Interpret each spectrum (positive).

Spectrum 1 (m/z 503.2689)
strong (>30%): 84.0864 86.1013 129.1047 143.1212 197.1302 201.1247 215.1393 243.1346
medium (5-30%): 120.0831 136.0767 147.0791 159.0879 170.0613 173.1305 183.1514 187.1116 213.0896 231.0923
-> Ion formula probably C22H39N4O9+. RT = 198 s.
Structure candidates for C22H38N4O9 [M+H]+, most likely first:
  CC(C)CC(N)C(=O)NC(CCC(=O)O)C(=O)NC(CCC(=O)O)C(=O)NC(CC(C)C)C(=O)O: 0.15
  none of these: 0.85
Peak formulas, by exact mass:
  243.1346 = C11H19N2O4+
  231.0923 = C16H11N2+
  215.1393 = C10H19N2O3+
  213.0896 = C12H11N3O+•
  201.1247 = C9H17N2O3+
  197.1302 = C10H17N2O2+
  187.1116 = C13H15O+
  170.0613 = C11H8NO+
  159.0879 = C5H11N4O2+
  147.0791 = C8H9N3+•
  136.0767 = C8H10NO+

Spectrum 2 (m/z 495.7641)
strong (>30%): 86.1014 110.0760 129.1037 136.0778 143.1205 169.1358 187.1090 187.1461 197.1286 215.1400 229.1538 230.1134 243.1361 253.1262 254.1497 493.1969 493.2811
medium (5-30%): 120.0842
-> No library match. Formula: undetermined. RT = 198 s

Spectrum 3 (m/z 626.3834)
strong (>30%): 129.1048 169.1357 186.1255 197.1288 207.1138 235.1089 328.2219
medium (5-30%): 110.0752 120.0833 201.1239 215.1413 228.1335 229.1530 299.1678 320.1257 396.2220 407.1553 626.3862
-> Likely formula C29H51N7O8 ([M+H]+, ion C29H52N7O8+). This scan alone may not settle the call. RT = 200 s.
Peak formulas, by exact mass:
  626.3862 = precursor
  396.2220 = C13H30N7O7+
  328.2219 = C11H30N5O6+
  299.1678 = C8H23N6O6+
  235.1089 = C12H15N2O3+
  228.1335 = C8H16N6O2+•
  207.1138 = C11H15N2O2+
  201.1239 = C9H17N2O3+
  197.1288 = C10H17N2O2+

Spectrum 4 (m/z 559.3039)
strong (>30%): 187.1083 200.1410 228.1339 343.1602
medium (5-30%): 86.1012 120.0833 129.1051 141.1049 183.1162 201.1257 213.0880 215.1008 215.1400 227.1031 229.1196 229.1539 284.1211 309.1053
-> Likely formula C24H42N6O9 ([M+H]+, ion C24H43N6O9+). RT = 202 s.
Structure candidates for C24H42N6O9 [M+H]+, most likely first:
  CC(C)CC(NC(=O)C(N)CC(N)=O)C(=O)NC(CC(=O)O)C(=O)NC(C(=O)NC(C(=O)O)C(C)C)C(C)C (in silico): 0.15
  none of these: 0.85
Peak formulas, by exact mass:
  309.1053 = C9H17N4O8+
  284.1211 = C7H18N5O7+
  228.1339 = C8H16N6O2+•
  227.1031 = C10H15N2O4+
  215.1400 = C10H19N2O3+
  200.1410 = C9H18N3O2+
  187.1083 = C8H15N2O3+

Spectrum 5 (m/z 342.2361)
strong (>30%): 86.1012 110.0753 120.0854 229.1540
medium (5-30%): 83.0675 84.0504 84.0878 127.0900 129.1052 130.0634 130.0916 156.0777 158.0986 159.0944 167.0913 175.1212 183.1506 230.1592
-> Likely formula C17H31N3O4 ([M+H]+, ion C17H32N3O4+). Some main peaks are unassigned, so the spectrum may be mixed. RT = 203 s

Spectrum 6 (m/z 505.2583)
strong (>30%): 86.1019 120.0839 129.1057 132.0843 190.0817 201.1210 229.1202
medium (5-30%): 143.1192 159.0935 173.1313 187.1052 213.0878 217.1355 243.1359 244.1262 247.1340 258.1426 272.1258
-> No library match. Formula: undetermined. Small ions: 143.1192 C7H15N2O+. RT = 203 s

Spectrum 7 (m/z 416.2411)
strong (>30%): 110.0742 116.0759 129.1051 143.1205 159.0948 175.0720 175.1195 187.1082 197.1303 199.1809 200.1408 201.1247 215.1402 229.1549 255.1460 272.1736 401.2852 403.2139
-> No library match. Formula: undetermined. RT = 205 s

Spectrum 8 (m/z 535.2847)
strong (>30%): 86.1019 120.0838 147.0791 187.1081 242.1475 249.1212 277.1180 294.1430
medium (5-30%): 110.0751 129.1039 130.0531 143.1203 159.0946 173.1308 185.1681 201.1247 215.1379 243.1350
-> Likely formula C25H38N6O7 ([M+H]+, ion C25H39N6O7+). RT = 207 s.
Peak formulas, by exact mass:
  249.1212 = C8H17N4O5+
  242.1475 = C6H20N5O5+
  201.1247 = C9H17N2O3+
  187.1081 = C8H15N2O3+
  147.0791 = C8H9N3+•
  130.0531 = C8H6N2+•

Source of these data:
Source: Mus musculus
Mass spectrometer: maXis 4G
Run details: extract: methanol-water (7:3); treatment: taurocholic acid gavage; material: duodenum
Study: Bile acids gavage experiment
Keywords: bile acids, mice
MassIVE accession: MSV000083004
